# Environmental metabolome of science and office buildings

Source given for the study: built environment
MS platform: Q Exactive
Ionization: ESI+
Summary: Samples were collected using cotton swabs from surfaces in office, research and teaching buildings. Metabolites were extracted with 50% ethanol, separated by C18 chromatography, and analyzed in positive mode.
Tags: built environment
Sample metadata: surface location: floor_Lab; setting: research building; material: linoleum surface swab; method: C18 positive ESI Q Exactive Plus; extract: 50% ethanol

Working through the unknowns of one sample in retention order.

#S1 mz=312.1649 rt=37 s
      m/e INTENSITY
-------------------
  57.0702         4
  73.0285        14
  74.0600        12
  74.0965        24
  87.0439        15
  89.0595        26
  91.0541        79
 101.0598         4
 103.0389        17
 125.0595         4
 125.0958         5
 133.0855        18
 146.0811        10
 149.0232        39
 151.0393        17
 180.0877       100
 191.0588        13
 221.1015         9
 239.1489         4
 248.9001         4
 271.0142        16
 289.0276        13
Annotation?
Tentative composition C12H26NO8+. A better scan would help confirm this. Estimated probability 0.81.

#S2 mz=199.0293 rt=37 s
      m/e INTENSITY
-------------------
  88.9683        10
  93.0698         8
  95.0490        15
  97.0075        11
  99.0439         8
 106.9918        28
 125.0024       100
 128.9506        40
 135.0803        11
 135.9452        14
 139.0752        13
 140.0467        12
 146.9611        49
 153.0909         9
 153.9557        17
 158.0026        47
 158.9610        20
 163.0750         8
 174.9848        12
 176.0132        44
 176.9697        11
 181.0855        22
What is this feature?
No annotation.

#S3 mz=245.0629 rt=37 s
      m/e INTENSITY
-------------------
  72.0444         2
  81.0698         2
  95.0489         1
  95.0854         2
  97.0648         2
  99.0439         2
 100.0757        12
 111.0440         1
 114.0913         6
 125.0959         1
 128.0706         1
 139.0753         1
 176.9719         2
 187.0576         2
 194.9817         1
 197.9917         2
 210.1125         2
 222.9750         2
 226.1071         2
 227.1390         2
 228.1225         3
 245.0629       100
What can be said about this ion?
Tentative composition C8H14NaO7+. Another ion of the same compound would help confirm this.

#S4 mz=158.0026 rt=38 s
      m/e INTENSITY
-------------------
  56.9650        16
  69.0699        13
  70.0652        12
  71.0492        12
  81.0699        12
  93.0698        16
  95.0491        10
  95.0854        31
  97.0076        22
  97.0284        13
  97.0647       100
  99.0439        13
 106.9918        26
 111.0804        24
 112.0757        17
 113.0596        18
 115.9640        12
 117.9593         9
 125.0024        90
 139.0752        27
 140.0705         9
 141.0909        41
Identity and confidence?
Fragments with one fitting formula: 97.0284 C5H5O2+.

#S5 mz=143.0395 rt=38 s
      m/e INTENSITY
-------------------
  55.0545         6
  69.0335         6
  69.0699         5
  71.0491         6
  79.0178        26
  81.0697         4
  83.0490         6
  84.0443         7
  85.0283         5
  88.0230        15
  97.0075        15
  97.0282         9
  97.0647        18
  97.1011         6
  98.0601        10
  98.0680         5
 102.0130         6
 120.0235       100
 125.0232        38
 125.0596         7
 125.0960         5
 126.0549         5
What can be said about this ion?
Fragments with one fitting formula: 98.0601 C5H8NO+, 97.0647 C6H9O+, 84.0443 C4H6NO+.

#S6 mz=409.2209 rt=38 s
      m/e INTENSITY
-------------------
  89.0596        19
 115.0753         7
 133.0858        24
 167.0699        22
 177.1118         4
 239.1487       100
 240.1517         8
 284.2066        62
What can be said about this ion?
Fragments with one fitting formula: 133.0858 C6H13O3+, 115.0753 C6H11O2+, 89.0596 C4H9O2+. Possible markers: 133.0858 (polyethylene glycol unit), 89.0596 (polyethylene glycol unit).

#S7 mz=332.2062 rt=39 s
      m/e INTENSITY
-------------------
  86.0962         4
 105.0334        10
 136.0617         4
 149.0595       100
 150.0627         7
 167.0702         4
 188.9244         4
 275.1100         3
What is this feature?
Likely formula C16H26O6 ([M+NH4]+, ion C16H30NO6+). A better scan would help confirm this. Estimated probability 0.72.

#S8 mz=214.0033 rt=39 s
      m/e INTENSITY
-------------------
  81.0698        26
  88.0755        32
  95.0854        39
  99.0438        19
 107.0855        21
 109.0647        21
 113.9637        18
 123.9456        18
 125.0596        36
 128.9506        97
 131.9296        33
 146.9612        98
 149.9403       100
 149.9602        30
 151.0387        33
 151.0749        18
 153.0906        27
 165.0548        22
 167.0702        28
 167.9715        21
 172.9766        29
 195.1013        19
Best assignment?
Probably not a sample metabolite as such: iron adduct ion, FeC6H10N2O3+. Estimated probability 0.76.

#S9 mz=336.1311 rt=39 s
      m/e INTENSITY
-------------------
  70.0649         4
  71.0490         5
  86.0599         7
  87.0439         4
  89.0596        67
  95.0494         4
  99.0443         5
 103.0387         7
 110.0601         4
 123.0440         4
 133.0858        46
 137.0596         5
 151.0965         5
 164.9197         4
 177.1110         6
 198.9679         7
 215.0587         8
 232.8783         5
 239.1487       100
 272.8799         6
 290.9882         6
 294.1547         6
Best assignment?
Fragment formulas: 239.1487 C10H23O6+, 215.0587 C6H15O6S+, 177.1110 C8H17O4+, 133.0858 C6H13O3+, 103.0387 C4H7O3+, 89.0596 C4H9O2+. Tentatively O=S(=O)(O)OCCOCCOCCOCCOCCO (C10H22O9S, [M+NH4]+). Estimated probability 0.66.
Structure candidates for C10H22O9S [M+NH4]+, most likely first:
- O=S(=O)(O)OCCOCCOCCOCCOCCO (0.66)
- something else (0.34)

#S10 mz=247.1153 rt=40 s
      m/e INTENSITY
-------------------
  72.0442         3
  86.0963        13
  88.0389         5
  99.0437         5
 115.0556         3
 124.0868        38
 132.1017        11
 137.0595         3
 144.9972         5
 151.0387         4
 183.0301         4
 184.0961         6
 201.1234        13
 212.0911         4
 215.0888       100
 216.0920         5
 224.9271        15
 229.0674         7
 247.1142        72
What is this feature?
Neutral losses: CH4O to 215.0888. Fragments with one fitting formula: 124.0868 C6H10N3+, 86.0963 C5H12N+.

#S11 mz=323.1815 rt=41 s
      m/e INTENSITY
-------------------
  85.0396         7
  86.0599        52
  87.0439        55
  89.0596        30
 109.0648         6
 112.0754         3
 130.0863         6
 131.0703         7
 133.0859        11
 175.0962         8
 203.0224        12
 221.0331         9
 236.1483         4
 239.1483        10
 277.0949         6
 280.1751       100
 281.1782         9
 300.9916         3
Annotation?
Ranked ion formulas (unconfirmed): C13H27N2O7+ (score 0.11, explains 78%). Neutral losses: HNCO to 280.1751. Fragments with one fitting formula: 89.0596 C4H9O2+, 87.0439 C4H7O2+, 86.0599 C4H8NO+. Possible markers: 89.0596 (polyethylene glycol unit).

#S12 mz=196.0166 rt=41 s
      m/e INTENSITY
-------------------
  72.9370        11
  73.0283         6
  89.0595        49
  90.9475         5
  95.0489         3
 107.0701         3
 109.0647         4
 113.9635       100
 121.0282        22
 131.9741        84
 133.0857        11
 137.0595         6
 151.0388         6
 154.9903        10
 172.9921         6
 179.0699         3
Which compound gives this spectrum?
Likely metal adduct ion. Estimated probability 0.68.

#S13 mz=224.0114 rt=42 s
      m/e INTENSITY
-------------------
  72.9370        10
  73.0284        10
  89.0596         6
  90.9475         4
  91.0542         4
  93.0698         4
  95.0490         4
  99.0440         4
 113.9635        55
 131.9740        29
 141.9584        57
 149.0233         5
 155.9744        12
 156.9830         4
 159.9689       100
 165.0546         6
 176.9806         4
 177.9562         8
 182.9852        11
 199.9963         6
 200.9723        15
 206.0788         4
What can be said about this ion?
Probably not a sample metabolite as such: iron adduct ion, FeC7H10N3O2+. Estimated probability 0.86.

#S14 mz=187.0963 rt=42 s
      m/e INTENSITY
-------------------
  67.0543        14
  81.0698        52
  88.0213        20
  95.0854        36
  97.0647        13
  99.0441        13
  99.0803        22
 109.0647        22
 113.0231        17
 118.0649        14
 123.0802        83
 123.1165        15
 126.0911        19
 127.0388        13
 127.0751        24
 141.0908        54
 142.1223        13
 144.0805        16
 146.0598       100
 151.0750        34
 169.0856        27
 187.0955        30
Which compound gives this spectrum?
Fragments: 141.0908 C8H13O2+, 123.0802 C8H11O+. Likely formula C9H14O4 ([M+H]+, ion C9H15O4+). Estimated probability 0.86.

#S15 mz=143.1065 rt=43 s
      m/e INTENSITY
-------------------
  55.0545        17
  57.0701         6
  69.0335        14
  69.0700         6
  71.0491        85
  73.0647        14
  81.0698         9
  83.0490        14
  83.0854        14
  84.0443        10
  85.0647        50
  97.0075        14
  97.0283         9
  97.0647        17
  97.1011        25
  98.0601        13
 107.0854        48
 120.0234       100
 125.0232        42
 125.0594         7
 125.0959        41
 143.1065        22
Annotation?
Fragment formulas: 107.0854 C8H11+, 85.0647 C5H9O+, 71.0491 C4H7O+. Ion formula C8H15O2+; adduct and structure open. Estimated probability 1.00.

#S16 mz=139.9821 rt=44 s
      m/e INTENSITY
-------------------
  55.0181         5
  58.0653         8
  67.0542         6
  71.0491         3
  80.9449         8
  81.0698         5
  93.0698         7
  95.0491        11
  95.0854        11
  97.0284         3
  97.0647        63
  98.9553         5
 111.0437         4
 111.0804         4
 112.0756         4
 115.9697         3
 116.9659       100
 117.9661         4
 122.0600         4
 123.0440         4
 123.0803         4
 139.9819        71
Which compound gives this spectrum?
No annotation.

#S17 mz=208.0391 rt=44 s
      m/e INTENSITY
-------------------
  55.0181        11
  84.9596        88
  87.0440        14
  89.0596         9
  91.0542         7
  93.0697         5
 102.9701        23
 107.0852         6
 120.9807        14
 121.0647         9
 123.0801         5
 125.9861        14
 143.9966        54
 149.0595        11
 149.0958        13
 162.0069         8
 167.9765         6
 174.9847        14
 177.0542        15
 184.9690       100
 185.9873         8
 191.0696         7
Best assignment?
Fragments with one fitting formula: 89.0596 C4H9O2+, 87.0440 C4H7O2+, 55.0181 C3H3O+.

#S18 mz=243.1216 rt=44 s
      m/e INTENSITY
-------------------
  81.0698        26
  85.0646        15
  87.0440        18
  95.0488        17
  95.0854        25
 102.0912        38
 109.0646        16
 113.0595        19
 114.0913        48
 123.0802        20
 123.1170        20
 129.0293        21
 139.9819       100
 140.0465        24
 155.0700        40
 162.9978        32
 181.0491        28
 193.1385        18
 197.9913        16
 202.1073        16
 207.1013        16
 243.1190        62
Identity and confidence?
Neutral losses: 2 H2O to 207.1013, C6H10O5 to 81.0698. Fragments with one fitting formula: 155.0700 C8H11O3+, 114.0913 C6H12NO+, 102.0912 C5H12NO+.

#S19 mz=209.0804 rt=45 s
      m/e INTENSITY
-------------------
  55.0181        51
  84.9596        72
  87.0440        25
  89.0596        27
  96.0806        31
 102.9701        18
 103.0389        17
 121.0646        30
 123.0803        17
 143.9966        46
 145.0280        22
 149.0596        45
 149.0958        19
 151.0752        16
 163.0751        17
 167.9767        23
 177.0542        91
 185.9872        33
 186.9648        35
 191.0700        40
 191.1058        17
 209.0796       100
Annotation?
Assigned ions: 191.0700 C11H11O3+, 177.0542 C10H9O3+, 149.0596 C9H9O2+, 121.0646 C8H9O+, 89.0596 C4H9O2+, 55.0181 C3H3O+. Likely formula C11H12O4 ([M+H]+, ion C11H13O4+). Estimated probability 0.74.

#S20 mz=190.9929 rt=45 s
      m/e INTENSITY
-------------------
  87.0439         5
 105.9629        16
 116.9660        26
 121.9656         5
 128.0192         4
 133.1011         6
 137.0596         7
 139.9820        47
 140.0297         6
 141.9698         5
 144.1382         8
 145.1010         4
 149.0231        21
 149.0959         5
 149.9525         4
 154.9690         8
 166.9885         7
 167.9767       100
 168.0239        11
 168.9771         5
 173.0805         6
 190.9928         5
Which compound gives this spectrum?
Likely inorganic or metal-containing ion. Estimated probability 0.80.

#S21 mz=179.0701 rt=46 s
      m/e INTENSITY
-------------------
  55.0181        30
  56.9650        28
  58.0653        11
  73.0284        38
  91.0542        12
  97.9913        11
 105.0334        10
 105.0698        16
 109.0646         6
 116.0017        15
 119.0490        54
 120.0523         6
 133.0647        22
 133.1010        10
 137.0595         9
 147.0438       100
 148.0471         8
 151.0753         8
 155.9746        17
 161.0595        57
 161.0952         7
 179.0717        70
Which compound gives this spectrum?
Neutral losses: H2O to 161.0595, CH4O to 147.0438, CH2O2 to 133.0647, C2H4O2 to 119.0490. Fragments with one fitting formula: 105.0698 C8H9+, 73.0284 C3H5O2+, 55.0181 C3H3O+.

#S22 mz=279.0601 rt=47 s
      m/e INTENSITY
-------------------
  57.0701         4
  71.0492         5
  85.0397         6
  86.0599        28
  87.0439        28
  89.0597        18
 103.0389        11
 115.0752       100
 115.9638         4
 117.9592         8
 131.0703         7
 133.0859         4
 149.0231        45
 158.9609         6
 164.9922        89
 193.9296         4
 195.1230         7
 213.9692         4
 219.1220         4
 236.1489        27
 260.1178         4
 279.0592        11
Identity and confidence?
Fragments with one fitting formula: 115.0752 C6H11O2+, 87.0439 C4H7O2+, 86.0599 C4H8NO+.
